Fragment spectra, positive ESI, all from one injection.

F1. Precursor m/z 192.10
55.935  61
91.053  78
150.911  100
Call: Reads as inorganic or metal-containing ion. A better scan would help confirm this. Retention 9.4 min.

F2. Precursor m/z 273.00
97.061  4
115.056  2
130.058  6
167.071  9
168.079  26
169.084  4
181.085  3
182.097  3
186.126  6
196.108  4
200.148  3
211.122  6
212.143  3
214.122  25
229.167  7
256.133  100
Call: Reads as inorganic or metal-containing ion. A better scan would help confirm this. Retention 9.5 min.

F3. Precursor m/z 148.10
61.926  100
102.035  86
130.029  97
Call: Reads as inorganic or metal-containing ion. A better scan would help confirm this. Retention 9.3 min.

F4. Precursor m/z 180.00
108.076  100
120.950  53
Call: Reads as inorganic or metal-containing ion. A better scan would help confirm this. Retention 9.5 min.

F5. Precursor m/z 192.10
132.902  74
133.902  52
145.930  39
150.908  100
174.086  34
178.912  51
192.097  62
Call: Reads as inorganic or metal-containing ion. Retention 9.4 min.

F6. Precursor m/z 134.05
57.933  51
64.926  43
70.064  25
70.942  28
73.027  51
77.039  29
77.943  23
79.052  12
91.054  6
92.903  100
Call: Reads as inorganic or metal-containing ion. A better scan would help confirm this. Retention 9.4 min.

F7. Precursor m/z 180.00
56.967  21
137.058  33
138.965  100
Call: Reads as inorganic or metal-containing ion. Retention 9.4 min.

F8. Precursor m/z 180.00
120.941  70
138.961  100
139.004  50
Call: Reads as inorganic or metal-containing ion. A better scan would help confirm this. Retention 9.4 min.

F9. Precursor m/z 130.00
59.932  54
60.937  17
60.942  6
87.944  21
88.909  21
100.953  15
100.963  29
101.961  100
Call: Reads as inorganic or metal-containing ion. A better scan would help confirm this. Retention 9.4 min.

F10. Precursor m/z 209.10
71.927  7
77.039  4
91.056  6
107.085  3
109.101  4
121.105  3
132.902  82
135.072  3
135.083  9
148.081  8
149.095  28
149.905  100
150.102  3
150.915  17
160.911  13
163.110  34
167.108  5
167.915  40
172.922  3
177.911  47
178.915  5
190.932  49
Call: Reads as inorganic or metal-containing ion. Retention 9.4 min.

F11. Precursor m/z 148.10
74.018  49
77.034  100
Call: Reads as inorganic or metal-containing ion. A better scan would help confirm this. Retention 9.6 min.

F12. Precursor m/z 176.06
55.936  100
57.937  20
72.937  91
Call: Reads as inorganic or metal-containing ion. A better scan would help confirm this. Retention 9.3 min.

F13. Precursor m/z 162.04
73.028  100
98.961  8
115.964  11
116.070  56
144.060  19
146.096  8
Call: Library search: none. No confident formula. Small ions: 73.028 C3H5O2+. Retention 9.5 min.

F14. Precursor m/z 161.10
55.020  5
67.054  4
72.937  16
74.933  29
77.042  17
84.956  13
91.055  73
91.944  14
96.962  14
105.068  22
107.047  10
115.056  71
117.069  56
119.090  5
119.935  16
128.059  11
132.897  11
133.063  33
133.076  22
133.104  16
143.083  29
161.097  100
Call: Reads as inorganic or metal-containing ion. A better scan would help confirm this. Retention 9.5 min.

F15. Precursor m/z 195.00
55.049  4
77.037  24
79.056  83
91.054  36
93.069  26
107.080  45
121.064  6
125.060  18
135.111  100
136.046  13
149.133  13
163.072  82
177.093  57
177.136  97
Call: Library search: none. No confident formula. Retention 9.4 min.

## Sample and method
Source: Mus musculus
Acquired on: ABI Sciex 5600 TripleTOF
Preparation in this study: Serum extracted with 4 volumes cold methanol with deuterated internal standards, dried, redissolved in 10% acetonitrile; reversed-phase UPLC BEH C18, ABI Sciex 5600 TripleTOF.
Sample: genotype: Ahr heterozygous (Ahr+/-); material: serum; treatment: none (chow diet); chromatography: Reversed phase; ACQUITY UPLC BEH C18 (100 x 2.1mm,1.7um)
Title: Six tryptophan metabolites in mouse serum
